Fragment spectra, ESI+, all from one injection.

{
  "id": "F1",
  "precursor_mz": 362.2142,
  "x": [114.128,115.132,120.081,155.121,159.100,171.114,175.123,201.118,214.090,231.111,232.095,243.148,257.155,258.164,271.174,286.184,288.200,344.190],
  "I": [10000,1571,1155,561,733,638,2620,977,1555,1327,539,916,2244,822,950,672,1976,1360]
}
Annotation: Formula candidates: C21H32NO2S+ (score 0.15, explains 49%). Low-mass fragments fit 120.081 C8H10N+, 114.128 C7H16N+. Eluted at 180 s.

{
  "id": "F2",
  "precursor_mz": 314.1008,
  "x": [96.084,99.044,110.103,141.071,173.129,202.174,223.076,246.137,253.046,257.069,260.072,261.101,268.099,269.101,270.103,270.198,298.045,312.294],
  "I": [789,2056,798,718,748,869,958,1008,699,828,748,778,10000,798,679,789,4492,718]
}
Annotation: The ion is C17H16NO5+. This scan alone may not settle the call. Eluted at 217 s.

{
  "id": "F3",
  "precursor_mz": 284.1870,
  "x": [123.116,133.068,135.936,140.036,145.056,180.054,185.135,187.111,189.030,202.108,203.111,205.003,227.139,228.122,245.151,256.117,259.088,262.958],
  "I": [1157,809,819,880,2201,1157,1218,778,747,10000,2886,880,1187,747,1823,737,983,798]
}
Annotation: Best ion formula, uncertain: C15H26NO4+. This scan alone may not settle the call. Eluted at 227 s.
Annotated peaks: 123.116 = C9H15+ loss of C6H11NO4; 187.111 = C13H15O+ loss of C2H11NO3; 202.108 = C9H16NO4+ loss of C6H10

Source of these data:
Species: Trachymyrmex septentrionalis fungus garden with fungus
Acquired on: maXis
Run details: extract: dichloromethane-methanol 2:1; strain: JKS1884; method: C18 reverse phase, ESI positive, maXis Q-TOF; material: fungus garden
Project: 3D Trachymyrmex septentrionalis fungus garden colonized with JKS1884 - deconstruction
